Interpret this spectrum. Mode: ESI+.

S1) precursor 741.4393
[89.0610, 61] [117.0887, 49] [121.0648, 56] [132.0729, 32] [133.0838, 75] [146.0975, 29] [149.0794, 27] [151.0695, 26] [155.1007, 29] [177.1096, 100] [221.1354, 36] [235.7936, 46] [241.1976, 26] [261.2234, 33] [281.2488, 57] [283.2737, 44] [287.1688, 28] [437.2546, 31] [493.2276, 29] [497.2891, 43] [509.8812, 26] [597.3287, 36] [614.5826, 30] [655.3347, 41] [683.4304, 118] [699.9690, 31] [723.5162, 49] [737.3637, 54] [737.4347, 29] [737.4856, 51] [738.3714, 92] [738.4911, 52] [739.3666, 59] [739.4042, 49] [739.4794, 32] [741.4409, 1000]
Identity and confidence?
Best ion formula, uncertain: C37H66NaO13+. Another ion of the same compound would help confirm this. Eluted at 388 s.

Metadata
Organism or sample type: Homo sapiens
MS platform: maXis
Study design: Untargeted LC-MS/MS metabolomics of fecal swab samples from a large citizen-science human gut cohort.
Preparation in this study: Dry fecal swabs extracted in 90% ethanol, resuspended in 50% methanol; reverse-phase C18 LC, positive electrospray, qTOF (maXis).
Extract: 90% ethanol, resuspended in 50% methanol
Material: feces
Clinical group: unhealthy (not otherwise specified)
Project: AmericanGut3K dataset
